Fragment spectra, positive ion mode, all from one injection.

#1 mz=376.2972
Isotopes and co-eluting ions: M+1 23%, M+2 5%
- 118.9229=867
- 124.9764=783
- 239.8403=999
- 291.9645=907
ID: Ion formula C22H43KNO+; adduct and structure open. This ion alone may not settle the call. Much of the strong signal is not assigned to this ion. It comes off at 145 s. CE 30.

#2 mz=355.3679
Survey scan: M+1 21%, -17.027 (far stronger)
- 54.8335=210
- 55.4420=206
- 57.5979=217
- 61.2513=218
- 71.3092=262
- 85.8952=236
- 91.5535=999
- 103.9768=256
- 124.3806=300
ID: Ion formula C22H47N2O+; adduct and structure open. This ion alone may not settle the call. Much of the strong signal is not assigned to this ion. It comes off at 146 s. CE 30.

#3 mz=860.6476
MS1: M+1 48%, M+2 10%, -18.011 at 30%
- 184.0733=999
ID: Ion formula C51H91NO7P+; adduct and structure open. A better scan would help confirm this. It comes off at 148 s. CE 30.
Annotated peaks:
m/z 184.0733 C5H15NO4P+

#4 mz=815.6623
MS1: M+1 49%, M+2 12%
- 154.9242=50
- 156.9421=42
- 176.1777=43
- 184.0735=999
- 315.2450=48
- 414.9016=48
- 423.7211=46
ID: Likely the lipid PC O-38:3 (C46H88NO7P, [M+NH4]+). It comes off at 150 s. CE 30.
Annotated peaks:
m/z 184.0735 C5H15NO4P+

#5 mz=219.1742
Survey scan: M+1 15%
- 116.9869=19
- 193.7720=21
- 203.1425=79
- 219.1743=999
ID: Best ion formula, uncertain: C15H23O+. A better scan would help confirm this. It comes off at 154 s. CE 30.

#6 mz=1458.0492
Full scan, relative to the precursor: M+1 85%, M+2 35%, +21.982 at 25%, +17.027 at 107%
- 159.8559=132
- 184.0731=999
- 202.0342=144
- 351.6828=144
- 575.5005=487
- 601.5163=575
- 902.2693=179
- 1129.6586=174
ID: Best ion formula, uncertain: C78H152N2NaO16P2+. This ion alone may not settle the call. Much of the strong signal is not assigned to this ion. It comes off at 169 s. CE 30.

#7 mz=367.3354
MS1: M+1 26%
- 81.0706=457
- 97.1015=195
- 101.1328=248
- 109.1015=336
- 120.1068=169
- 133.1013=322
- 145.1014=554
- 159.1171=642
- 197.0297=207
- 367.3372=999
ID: Best ion formula, uncertain: C27H43+. Likely class: Steroids and steroid derivatives. It comes off at 172 s. CE 30.
Annotated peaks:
m/z 367.3372 precursor
m/z 159.1171 C12H15+
m/z 145.1014 C11H13+
m/z 133.1013 C10H13+
m/z 109.1015 C8H13+
m/z 101.1328 C7H17+
m/z 97.1015 C7H13+
m/z 81.0706 C6H9+

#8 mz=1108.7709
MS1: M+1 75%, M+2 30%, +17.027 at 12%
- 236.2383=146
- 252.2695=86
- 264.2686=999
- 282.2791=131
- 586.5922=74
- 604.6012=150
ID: Best ion formula, uncertain: C58H110NO18+. The call may need more than this one scan. It comes off at 180 s. CE 30.

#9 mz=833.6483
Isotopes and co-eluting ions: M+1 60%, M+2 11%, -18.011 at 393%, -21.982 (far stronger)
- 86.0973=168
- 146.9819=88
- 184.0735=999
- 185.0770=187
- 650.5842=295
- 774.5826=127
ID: Best ion formula, uncertain: C47H91N2NaO6P+. It comes off at 180 s. CE 30.
Annotated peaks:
m/z 774.5826 C44H82NNaO6P+ loss of C3H9N
m/z 86.0973 C5H12N+

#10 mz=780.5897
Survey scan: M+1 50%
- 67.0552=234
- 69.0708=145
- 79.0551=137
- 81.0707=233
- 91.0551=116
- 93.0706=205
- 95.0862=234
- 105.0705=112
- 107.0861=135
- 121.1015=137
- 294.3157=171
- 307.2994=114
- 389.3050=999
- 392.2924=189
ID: Ion formula C45H83NO7P+; adduct and structure open. Likely class: Glycerophospholipids. It comes off at 184 s. CE 30.
Annotated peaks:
m/z 392.2924 C24H40O4+•
m/z 294.3157 C20H40N+
m/z 121.1015 C9H13+
m/z 107.0861 C8H11+
m/z 105.0705 C8H9+
m/z 95.0862 C7H11+
m/z 93.0706 C7H9+
m/z 91.0551 C7H7+
m/z 81.0707 C6H9+
m/z 79.0551 C6H7+
m/z 69.0708 C5H9+
m/z 67.0552 C5H7+

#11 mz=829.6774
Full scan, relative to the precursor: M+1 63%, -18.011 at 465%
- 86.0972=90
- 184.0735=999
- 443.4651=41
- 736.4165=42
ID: Likely the lipid SM 42:2;O3 (C47H93N2O7P, [M+H]+). It comes off at 184 s. CE 30.
Annotated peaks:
m/z 443.4651 C32H59+
m/z 184.0735 C5H15NO4P+
m/z 86.0972 C5H12N+

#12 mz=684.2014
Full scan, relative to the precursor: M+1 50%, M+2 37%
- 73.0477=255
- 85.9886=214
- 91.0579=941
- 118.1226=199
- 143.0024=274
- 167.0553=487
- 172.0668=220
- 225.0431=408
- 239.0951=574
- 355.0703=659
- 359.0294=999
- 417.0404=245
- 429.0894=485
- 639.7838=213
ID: Likely siloxane background ion. It comes off at 185 s. CE 30.

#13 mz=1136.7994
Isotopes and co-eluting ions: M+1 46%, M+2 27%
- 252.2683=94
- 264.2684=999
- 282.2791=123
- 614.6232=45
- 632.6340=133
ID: Best ion formula, uncertain: C60H114NO18+. This ion alone may not settle the call. It comes off at 186 s. CE 30.

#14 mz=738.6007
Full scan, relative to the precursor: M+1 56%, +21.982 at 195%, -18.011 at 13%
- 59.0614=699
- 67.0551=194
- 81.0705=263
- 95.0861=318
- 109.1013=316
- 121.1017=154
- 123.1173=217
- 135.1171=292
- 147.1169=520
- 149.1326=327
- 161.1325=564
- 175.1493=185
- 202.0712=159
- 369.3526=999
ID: [M+NH4]+ of C47H76O5; a weak lead is CCCCCC(O)C=CC1C(O)CC(=O)C1CC=CCCCC(=O)OC1CCC2(C)C(=CCC3C2CCC2(C)C(C(C)CCCC(C)C)CCC32)C1 or something close to it. Likely class: Steroids and steroid derivatives. It comes off at 186 s. CE 30.
Annotated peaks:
m/z 369.3526 C27H45+
m/z 202.0712 C8H12NO5+
m/z 175.1493 C13H19+
m/z 161.1325 C12H17+
m/z 149.1326 C11H17+
m/z 147.1169 C11H15+
m/z 135.1171 C10H15+
m/z 123.1173 C9H15+
m/z 121.1017 C9H13+
m/z 109.1013 C8H13+
m/z 95.0861 C7H11+
m/z 81.0705 C6H9+
m/z 67.0551 C5H7+
Chance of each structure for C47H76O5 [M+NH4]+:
CCCCCC(O)C=CC1C(O)CC(=O)C1CC=CCCCC(=O)OC1CCC2(C)C(=CCC3C2CCC2(C)C(C(C)CCCC(C)C)CCC32)C1 (0.41)
other (0.59)

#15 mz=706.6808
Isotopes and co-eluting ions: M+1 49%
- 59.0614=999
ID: Small ions: 59.0614 C2H7N2+. Ranked ion formulas (unconfirmed): C44H88N3O3+ (score 0.27, explains 53%). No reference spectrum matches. It comes off at 194 s. CE 30.

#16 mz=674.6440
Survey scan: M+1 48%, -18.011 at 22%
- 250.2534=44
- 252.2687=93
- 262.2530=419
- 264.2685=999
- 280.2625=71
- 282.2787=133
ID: Tentatively the lipid Cer 42:0;O2 (C42H85NO3, [M+Na]+). This ion alone may not settle the call. It comes off at 195 s. CE 30.
Annotated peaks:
m/z 280.2625 C16H35NNaO+
m/z 264.2685 C16H35NNa+
m/z 262.2530 C16H33NNa+
m/z 252.2687 C17H34N+
m/z 250.2534 C17H32N+

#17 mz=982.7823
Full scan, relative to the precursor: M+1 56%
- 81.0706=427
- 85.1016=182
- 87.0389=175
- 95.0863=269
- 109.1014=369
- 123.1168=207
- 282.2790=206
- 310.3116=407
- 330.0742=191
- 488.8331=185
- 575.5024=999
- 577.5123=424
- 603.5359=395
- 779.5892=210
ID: Small ions: 123.1168 C9H15+, 109.1014 C8H13+, 95.0863 C7H11+, 85.1016 C6H13+, 81.0706 C6H9+. Formula: undetermined. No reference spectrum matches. It comes off at 196 s. CE 30.

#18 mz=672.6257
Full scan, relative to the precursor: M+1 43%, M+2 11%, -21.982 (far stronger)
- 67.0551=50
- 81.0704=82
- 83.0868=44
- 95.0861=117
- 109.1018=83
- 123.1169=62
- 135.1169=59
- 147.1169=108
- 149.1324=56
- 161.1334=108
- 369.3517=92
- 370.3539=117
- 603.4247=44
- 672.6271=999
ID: Tentatively the lipid Cer 42:1;O2 (C42H83NO3, [M+Na]+). This ion alone may not settle the call. It comes off at 199 s. CE 30.
Annotated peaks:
m/z 672.6271 precursor
m/z 161.1334 C12H17+
m/z 149.1324 C11H17+
m/z 147.1169 C11H15+
m/z 135.1169 C10H15+
m/z 123.1169 C9H15+
m/z 109.1018 C8H13+
m/z 95.0861 C7H11+
m/z 83.0868 C6H11+
m/z 81.0704 C6H9+
m/z 67.0551 C5H7+

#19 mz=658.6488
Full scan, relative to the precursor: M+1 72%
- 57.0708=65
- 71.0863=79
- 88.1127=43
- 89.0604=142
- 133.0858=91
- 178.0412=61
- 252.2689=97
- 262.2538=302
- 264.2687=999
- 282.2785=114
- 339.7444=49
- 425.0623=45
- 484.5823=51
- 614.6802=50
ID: Best ion formula, uncertain: C42H85NNaO2+. This ion alone may not settle the call. It comes off at 200 s. CE 30.
Annotated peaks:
m/z 262.2538 C18H32N+
m/z 252.2689 C17H34N+
m/z 88.1127 C5H14N+
m/z 71.0863 C5H11+
m/z 57.0708 C4H9+

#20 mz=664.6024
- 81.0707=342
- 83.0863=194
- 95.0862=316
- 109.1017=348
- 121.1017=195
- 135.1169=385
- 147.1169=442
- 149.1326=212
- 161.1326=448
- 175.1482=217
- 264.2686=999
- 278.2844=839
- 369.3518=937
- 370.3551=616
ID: Ion formula C45H78NO2+; adduct and structure open. Likely class: Steroids and steroid derivatives. The spectrum may be mixed. It comes off at 200 s. CE 30.
Annotated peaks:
m/z 369.3518 C27H45+
m/z 278.2844 C19H36N+
m/z 175.1482 C13H19+
m/z 161.1326 C12H17+
m/z 149.1326 C11H17+
m/z 147.1169 C11H15+
m/z 135.1169 C10H15+
m/z 121.1017 C9H13+
m/z 109.1017 C8H13+
m/z 95.0862 C7H11+
m/z 83.0863 C6H11+
m/z 81.0707 C6H9+

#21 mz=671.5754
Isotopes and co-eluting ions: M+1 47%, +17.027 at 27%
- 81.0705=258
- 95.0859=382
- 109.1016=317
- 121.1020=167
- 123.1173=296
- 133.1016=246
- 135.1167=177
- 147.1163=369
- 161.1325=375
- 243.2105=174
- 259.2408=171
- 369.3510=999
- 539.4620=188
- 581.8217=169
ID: Best ion formula, uncertain: C47H75O2+. It comes off at 201 s. CE 30.
Annotated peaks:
m/z 539.4620 C40H59+ loss of C7H16O2
m/z 161.1325 C12H17+
m/z 135.1167 C10H15+
m/z 133.1016 C10H13+
m/z 123.1173 C9H15+
m/z 121.1020 C9H13+
m/z 109.1016 C8H13+
m/z 95.0859 C7H11+
m/z 81.0705 C6H9+

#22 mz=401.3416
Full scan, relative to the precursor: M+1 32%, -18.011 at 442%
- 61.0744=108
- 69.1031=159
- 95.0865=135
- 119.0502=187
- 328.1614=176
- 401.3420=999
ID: Ion formula C27H45O2+; adduct and structure open. It comes off at 207 s. CE 30.

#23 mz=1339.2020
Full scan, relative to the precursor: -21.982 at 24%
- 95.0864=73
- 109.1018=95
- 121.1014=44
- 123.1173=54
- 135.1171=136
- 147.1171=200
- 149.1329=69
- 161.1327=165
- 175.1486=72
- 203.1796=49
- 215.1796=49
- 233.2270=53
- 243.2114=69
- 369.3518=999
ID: Small ions: 161.1327 C12H17+, 149.1329 C11H17+, 147.1171 C11H15+, 135.1171 C10H15+, 123.1173 C9H15+, 109.1018 C8H13+, 95.0864 C7H11+. Formula: undetermined. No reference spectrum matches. It comes off at 216 s. CE 30.

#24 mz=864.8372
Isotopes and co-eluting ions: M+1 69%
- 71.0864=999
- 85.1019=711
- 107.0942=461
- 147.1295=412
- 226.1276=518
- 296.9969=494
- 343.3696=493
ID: Best ion formula, uncertain: C55H110NO5+. It comes off at 224 s. CE 30.

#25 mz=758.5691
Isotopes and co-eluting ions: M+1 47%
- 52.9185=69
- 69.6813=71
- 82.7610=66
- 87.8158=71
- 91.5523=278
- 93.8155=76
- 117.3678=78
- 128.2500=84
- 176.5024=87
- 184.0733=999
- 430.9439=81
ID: Ion C42H81NO8P+, likely [M+H]+ of C42H80NO8P; structure open. Likely class: Glycerophospholipids. It comes off at 241 s. CE 30.
Annotated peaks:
m/z 184.0733 C5H15NO4P+

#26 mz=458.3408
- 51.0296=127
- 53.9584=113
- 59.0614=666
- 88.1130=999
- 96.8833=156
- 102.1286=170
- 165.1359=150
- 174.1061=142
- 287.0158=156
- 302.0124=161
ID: Small ions: 102.1286 C6H16N+, 88.1130 C5H14N+, 59.0614 C2H7N2+. Ranked ion formulas (unconfirmed): C24H48N3O3S+ (score 0.09, explains 53%). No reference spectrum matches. The spectrum may be mixed. It comes off at 266 s. CE 30.

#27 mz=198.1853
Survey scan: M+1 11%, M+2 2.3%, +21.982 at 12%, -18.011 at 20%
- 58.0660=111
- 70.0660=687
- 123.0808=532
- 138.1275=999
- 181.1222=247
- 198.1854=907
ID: Small ions: 70.0660 C4H8N+, 58.0660 C3H8N+. Often a marker: 70.0660 (proline immonium); isomers are possible. Formula: undetermined. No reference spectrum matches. It comes off at 267 s. CE 30.

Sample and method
Species: Homo sapiens
Instrument: Thermo Q Exactive Orbitrap
Run details: material: whole blood; clinical group: healthy control; method: reversed-phase C18, positive mode; extract: methanol; disease state: Healthy control; chromatography: Reversed phase; Phenomenex Kinetex C18 (30 x 2.1mm,1.7um)
Dataset: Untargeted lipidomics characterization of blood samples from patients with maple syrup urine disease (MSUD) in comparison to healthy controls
